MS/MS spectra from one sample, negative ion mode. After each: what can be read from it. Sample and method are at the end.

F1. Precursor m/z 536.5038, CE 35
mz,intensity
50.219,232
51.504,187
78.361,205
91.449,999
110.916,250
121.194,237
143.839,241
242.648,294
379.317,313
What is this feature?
Ion formula probably C34H66NO3-. Much of the strong signal is not assigned to this ion. It comes off at 362 s.

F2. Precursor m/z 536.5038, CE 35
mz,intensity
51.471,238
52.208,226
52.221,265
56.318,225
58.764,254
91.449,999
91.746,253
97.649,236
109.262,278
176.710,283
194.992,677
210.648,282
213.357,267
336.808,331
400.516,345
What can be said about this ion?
Ion formula probably C34H66NO3-. This scan alone may not settle the call. Much of the strong signal is not assigned to this ion. It comes off at 409 s.

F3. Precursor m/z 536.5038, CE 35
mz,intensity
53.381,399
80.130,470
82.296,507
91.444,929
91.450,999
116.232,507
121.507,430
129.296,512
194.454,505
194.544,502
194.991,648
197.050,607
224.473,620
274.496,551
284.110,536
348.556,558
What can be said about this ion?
Ion formula probably C34H66NO3-. This scan alone may not settle the call. Much of the strong signal is not assigned to this ion. It comes off at 498 s.

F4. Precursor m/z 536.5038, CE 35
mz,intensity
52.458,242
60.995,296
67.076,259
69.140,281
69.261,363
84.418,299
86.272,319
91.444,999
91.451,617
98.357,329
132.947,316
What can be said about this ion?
Ion formula probably C34H66NO3-. Much of the strong signal is not assigned to this ion. It comes off at 560 s.

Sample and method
Sample origin: Homo sapiens
Mass spectrometer: Thermo LTQ XL
Sample metadata: run type: standard; material: lung tissue; chromatography: Reversed phase; ACQUITY UPLC BEH C18 (50 x 2.1mm,1.7um)
Title: Tissue Lipidomic Profiling for Detection of Non-Small Cell Lung Cancer
